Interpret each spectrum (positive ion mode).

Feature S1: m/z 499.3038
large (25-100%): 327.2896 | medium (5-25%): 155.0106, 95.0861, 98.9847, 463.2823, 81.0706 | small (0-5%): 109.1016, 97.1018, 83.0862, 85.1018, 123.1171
Tentatively the lipid LPG 17:0 (C23H47O9P, [M+H]+). Estimated probability 0.94. tR 584 s.

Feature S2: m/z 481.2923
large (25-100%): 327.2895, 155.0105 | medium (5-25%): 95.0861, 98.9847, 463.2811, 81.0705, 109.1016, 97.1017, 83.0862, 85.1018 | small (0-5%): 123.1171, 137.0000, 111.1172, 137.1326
Fragment formulas: 327.2895 C20H39O3+, 155.0105 C3H8O5P+, 98.9847 H4O4P+, 95.0861 C7H11+. Best ion formula, uncertain: C23H46O8P+. Class: Glycerophospholipids. Estimated probability 0.79. tR 581 s.

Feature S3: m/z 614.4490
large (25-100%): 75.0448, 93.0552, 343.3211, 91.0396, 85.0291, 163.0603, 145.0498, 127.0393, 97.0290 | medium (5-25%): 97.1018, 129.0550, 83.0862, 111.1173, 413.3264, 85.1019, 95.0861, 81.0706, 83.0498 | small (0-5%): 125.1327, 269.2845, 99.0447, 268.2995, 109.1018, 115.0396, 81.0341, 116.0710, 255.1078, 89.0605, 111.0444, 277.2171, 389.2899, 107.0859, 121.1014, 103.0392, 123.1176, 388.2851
Candidate ion formulas, none certain: C30H64NO11+, score 0.18. Low-mass fragments fit 129.0550 C6H9O3+, 127.0393 C6H7O3+, 97.1018 C7H13+, 97.0290 C5H5O2+, 93.0552 C3H9O3+, 91.0396 C3H7O3+, 85.0291 C4H5O2+, 75.0448 C3H7O2+. tR 579 s.

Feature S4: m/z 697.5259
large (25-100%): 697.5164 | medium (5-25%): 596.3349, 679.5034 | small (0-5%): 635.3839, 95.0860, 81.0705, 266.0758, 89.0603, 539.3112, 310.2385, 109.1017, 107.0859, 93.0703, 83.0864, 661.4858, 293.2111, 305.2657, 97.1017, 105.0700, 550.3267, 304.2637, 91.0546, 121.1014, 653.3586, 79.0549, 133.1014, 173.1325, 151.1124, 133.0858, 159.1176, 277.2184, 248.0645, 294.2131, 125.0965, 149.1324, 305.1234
Low-mass fragments fit 109.1017 C8H13+, 107.0859 C8H11+, 97.1017 C7H13+, 95.0860 C7H11+, 93.0703 C7H9+, 89.0603 C4H9O2+, 83.0864 C6H11+, 81.0705 C6H9+. tR 590 s.

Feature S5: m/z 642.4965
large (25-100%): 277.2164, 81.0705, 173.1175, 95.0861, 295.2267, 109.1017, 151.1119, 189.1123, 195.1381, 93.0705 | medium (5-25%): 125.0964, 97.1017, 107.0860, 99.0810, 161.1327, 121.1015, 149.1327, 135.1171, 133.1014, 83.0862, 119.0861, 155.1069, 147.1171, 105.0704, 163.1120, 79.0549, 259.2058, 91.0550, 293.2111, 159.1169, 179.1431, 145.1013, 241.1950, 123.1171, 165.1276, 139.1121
Candidate ion formulas, none certain: C36H68NO8+, score 0.27. Low-mass fragments fit 125.0964 C8H13O+, 109.1017 C8H13+, 107.0860 C8H11+, 99.0810 C6H11O+, 97.1017 C7H13+, 95.0861 C7H11+, 93.0705 C7H9+, 81.0705 C6H9+. tR 588 s.

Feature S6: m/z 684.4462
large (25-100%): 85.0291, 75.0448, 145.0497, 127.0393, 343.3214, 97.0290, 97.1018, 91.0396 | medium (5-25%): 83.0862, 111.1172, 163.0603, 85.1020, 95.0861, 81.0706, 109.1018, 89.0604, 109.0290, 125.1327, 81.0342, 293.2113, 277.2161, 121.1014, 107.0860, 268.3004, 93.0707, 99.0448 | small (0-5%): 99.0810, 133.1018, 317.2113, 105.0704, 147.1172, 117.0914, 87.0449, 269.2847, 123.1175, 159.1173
Candidate ion formulas, none certain: C40H62NO8+, score 0.28; C33H67NO11P+, score 0.19. Low-mass fragments fit 127.0393 C6H7O3+, 111.1172 C8H15+, 97.1018 C7H13+, 97.0290 C5H5O2+, 91.0396 C3H7O3+, 85.0291 C4H5O2+, 83.0862 C6H11+, 75.0448 C3H7O2+. tR 588 s.

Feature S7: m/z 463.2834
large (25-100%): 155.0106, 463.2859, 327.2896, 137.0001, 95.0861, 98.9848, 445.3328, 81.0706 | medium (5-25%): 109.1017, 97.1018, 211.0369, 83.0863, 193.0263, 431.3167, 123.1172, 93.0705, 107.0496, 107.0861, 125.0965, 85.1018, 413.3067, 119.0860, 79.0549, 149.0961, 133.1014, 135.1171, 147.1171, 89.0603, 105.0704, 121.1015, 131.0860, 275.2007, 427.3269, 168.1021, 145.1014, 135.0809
Candidate ion formulas, none certain: C23H44O7P+, score 0.21. Low-mass fragments fit 123.1172 C9H15+, 109.1017 C8H13+, 107.0496 C7H7O+, 97.1018 C7H13+, 95.0861 C7H11+, 93.0705 C7H9+, 83.0863 C6H11+, 81.0706 C6H9+. tR 580 s.

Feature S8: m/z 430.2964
large (25-100%): 366.3006, 166.0535, 150.0586, 384.3266, 104.0534, 149.0963, 336.2898 | medium (5-25%): 133.0321, 75.0271, 149.0269, 150.0997, 320.2951, 95.0862, 102.0556, 81.0706, 382.2953, 120.0811, 83.0862, 109.1015, 412.2829, 97.1017 | small (0-5%): 121.1014, 141.1274, 107.0861, 123.1170, 93.0705, 105.0703, 133.1012, 161.1325, 115.0368, 299.2589, 111.1169, 79.0545, 135.1168, 245.2267, 149.1323
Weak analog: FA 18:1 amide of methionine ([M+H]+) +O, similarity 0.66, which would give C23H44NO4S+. Low-mass fragments fit 149.0963 C10H13O+, 120.0811 C8H10N+, 109.1015 C8H13+, 102.0556 C4H8NO2+, 97.1017 C7H13+, 95.0862 C7H11+, 83.0862 C6H11+, 81.0706 C6H9+. tR 585 s.

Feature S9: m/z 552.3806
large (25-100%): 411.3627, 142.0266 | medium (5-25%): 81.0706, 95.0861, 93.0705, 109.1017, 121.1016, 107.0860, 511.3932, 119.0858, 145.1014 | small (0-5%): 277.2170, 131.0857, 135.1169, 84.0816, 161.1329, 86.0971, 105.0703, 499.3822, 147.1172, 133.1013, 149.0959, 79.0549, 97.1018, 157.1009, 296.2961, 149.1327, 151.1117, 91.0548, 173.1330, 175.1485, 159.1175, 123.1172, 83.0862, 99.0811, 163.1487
Candidate ion formulas, none certain: C31H55NO5P+, score 0.17. Neutral losses: C2H8NO4P to 411.3627. Low-mass fragments fit 145.1014 C11H13+, 119.0858 C9H11+, 109.1017 C8H13+, 107.0860 C8H11+, 95.0861 C7H11+, 93.0705 C7H9+, 81.0706 C6H9+. tR 586 s.

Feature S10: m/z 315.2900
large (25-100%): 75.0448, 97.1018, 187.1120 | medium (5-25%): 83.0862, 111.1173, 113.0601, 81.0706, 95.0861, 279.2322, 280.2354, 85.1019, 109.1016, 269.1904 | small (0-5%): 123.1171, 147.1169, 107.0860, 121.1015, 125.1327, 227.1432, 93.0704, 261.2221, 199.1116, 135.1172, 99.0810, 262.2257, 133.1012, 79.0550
Tentatively the lipid MG O-16:1 (C19H38O3, [M+H]+). Estimated probability 0.51. tR 580 s.

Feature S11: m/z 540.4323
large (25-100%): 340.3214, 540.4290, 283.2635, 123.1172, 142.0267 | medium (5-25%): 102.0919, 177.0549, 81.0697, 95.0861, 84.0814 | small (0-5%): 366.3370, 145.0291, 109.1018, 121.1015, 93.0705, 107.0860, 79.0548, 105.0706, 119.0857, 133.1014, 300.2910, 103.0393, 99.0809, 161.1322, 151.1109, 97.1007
Low-mass fragments fit 123.1172 C9H15+, 102.0919 C5H12NO+, 95.0861 C7H11+, 84.0814 C5H10N+, 81.0697 C6H9+. tR 589 s.

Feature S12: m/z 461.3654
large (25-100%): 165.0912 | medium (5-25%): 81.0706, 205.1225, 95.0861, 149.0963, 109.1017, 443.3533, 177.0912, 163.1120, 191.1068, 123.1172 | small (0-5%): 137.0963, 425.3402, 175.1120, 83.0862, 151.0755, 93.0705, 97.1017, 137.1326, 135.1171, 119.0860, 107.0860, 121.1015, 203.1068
Peaks explained: 165.0912 C10H13O2+, 81.0706 C6H9+. Tentatively 13'-carboxy-alpha-tocopherol, Cc1c(C)c2c(c(C)c1O)CCC(C)(CCCC(C)CCCC(C)CCCC(C)C(=O)O)O2 or a related isomer (C29H48O4, [M+H]+). Class: Prenol lipids. Estimated probability 0.56. tR 591 s.
Possible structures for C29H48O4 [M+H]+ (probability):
  0.56 13'-carboxy-alpha-tocopherol, Cc1c(C)c2c(c(C)c1O)CCC(C)(CCCC(C)CCCC(C)CCCC(C)C(=O)O)O2
  0.44 something else

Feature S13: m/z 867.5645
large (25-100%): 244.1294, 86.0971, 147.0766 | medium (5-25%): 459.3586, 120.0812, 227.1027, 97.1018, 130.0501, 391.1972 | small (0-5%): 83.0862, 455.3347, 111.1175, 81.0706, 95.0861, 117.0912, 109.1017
Low-mass fragments fit 147.0766 C5H11N2O3+, 130.0501 C5H8NO3+, 120.0812 C8H10N+, 97.1018 C7H13+, 86.0971 C5H12N+. Possible markers: 86.0971 (leucine or isoleucine immonium). tR 585 s.

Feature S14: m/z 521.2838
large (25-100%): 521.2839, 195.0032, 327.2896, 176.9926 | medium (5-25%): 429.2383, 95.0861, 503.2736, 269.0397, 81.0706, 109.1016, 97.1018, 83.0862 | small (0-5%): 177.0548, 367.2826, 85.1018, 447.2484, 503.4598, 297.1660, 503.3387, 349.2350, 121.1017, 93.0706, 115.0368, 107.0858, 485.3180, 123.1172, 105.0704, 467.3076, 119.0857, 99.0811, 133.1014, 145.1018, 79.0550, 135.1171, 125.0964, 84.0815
Tentatively the lipid LPG 17:0 (C23H47O9P, [M+Na]+). Another ion of the same compound would help confirm this. Estimated probability 0.86. tR 585 s.

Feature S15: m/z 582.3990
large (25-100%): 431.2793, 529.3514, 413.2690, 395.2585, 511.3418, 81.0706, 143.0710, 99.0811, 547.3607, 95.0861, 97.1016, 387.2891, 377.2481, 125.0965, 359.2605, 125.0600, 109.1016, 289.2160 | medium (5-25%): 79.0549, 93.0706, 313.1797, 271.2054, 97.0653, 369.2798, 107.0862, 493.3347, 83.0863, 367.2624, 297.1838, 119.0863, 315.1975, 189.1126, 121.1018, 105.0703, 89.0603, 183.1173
Low-mass fragments fit 143.0710 C7H11O3+, 125.0965 C8H13O+, 125.0600 C7H9O2+, 109.1016 C8H13+, 99.0811 C6H11O+, 97.1016 C7H13+, 95.0861 C7H11+, 81.0706 C6H9+. tR 590 s.

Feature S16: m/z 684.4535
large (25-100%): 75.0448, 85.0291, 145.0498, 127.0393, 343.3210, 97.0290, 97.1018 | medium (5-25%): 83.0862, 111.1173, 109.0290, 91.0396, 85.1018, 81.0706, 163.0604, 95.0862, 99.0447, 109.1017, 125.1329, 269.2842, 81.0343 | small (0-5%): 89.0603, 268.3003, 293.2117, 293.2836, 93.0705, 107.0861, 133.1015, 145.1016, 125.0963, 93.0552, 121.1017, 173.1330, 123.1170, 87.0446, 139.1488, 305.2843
Best ion formula, uncertain: C33H66NO13+. tR 587 s.

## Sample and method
Organism: Mus musculus
Instrument: Q Exactive
Study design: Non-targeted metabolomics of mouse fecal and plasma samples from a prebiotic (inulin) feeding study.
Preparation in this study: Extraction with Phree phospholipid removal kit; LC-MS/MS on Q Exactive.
Sample: extract: Phree phospholipid removal kit; material: feces; treatment: inulin prebiotic
Dataset: Plasma and Fecal Samples
